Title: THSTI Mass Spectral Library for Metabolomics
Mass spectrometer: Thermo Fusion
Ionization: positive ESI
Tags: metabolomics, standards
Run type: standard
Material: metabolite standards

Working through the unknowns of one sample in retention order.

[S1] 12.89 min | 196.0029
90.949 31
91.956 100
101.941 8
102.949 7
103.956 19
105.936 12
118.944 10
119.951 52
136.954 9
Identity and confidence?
Reads as inorganic or metal-containing ion. Confidence 0.80.

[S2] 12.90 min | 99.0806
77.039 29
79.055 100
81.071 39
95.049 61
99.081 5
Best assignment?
Ion C6H11O+, likely [M+H]+ of C6H10O; structure open.

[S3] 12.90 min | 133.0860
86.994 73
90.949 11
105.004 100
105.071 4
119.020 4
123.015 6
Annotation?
Best ion formula, uncertain: C6H13O3+. Some main peaks are unassigned, so the spectrum may be mixed.

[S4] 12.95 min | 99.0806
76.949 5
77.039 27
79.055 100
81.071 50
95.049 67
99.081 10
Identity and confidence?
Ion C6H11O+, likely [M+H]+ of C6H10O; structure open.

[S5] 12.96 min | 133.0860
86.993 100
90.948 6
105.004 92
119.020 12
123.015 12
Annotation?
Best ion formula, uncertain: C6H13O3+. Some main peaks are unassigned, so the spectrum may be mixed.

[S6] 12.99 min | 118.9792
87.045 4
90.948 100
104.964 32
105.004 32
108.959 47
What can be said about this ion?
Reads as inorganic or metal-containing ion. Confidence 0.80.

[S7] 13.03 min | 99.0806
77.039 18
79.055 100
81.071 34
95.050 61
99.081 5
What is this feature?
Ion C6H11O+, likely [M+H]+ of C6H10O; structure open.

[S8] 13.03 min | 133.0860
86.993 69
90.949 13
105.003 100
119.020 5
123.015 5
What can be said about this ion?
Best ion formula, uncertain: C6H13O3+. Some main peaks are unassigned, so the spectrum may be mixed.

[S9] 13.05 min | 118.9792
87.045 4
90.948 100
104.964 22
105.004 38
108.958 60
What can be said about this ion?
Reads as inorganic or metal-containing ion. Confidence 0.80.

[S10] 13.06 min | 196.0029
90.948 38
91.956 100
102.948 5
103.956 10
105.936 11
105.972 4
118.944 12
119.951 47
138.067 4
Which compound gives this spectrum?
Reads as inorganic or metal-containing ion. Confidence 0.80.

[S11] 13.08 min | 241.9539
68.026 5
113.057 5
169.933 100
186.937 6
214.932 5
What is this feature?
Best ion formula, uncertain: C7H7Cl3NO2+. A better scan would help confirm this. Confidence 0.75.
Fragment ions: m/z 169.933 C4H3Cl3N+ (C3H4O2 lost)

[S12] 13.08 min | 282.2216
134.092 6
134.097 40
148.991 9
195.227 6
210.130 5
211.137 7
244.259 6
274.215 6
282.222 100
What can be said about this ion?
Composition C20H28N+; not identified further. A better scan would help confirm this.

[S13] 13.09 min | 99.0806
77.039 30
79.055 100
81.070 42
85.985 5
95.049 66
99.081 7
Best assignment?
Ion C6H11O+, likely [M+H]+ of C6H10O; structure open.

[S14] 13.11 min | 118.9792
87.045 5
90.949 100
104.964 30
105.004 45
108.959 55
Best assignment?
Reads as inorganic or metal-containing ion. Confidence 0.80.

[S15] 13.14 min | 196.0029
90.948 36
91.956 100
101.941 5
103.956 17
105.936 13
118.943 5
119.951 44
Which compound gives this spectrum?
Reads as inorganic or metal-containing ion. Confidence 0.80.
